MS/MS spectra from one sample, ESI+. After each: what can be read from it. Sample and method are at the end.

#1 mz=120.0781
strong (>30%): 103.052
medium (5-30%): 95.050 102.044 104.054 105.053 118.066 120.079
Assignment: Losses from the precursor: NH3 to 103.052. Formula candidates: C6H11NNa+ 0.09. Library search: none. Eluted at 27 s.

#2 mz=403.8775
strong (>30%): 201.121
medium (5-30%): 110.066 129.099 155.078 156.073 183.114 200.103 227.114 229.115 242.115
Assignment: Formula: undetermined. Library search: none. Eluted at 165 s.

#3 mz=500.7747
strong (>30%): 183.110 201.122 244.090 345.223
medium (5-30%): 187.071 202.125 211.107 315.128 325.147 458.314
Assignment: Formula: undetermined. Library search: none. Eluted at 191 s.

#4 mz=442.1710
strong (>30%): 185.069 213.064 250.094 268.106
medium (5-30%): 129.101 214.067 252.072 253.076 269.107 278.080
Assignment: Formula: undetermined. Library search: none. Eluted at 198 s.

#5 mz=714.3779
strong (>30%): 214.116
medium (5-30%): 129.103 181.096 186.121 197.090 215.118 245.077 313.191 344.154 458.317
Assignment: Formula: undetermined. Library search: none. Eluted at 201 s.

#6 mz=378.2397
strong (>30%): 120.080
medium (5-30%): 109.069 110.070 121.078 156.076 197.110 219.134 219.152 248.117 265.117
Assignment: Tentative composition C20H32N3O4+. A better scan would help confirm this. Eluted at 204 s.
Chance of each structure for C20H31N3O4 [M+H]+: Phe-Val-Ile, CCC(C)C(NC(=O)C(NC(=O)C(N)Cc1ccccc1)C(C)C)C(=O)O: 0.10; Phe-Ile-Val, CCC(C)C(NC(=O)C(N)Cc1ccccc1)C(=O)NC(C(=O)O)C(C)C: 0.06; Val-Phe-Ile, CCC(C)C(NC(=O)C(Cc1ccccc1)NC(=O)C(N)C(C)C)C(=O)O: 0.04; Phe-Leu-Val, CC(C)CC(NC(=O)C(N)Cc1ccccc1)C(=O)NC(C(=O)O)C(C)C: 0.04; other: 0.76
Assigned peaks: 265.117 C13H17N2O4+; 156.076 C6H10N3O2+; 120.080 C8H10N+; 110.070 C5H8N3+

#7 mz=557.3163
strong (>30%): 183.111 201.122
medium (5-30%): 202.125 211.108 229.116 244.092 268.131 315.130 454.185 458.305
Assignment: Formula: undetermined. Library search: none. Eluted at 212 s.

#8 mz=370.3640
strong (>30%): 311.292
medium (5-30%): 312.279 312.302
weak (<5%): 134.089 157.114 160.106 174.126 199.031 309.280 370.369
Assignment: [M]+ of C23H48NO2; a weak lead is Choline stearate, CCCCCCCCCCCCCCCCCC(=O)OCC[N+](C)(C)C or something close to it. A better scan would help confirm this. Eluted at 395 s.
Chance of each structure for C23H48NO2 [M]+: Choline stearate, CCCCCCCCCCCCCCCCCC(=O)OCC[N+](C)(C)C: 0.62; other: 0.38
Assigned peaks: 370.369 precursor; 311.292 C20H39O2+

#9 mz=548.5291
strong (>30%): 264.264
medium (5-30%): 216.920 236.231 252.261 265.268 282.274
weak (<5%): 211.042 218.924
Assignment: Tentative composition C36H68NO2+. The selected precursor is its M+2 isotope peak. Eluted at 598 s.

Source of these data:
Source given for the study: animalia
Mass spectrometer: maXis
Preparation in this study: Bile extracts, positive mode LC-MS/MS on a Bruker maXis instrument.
Method: positive mode LC-MS/MS, maXis
Material: bile
Study: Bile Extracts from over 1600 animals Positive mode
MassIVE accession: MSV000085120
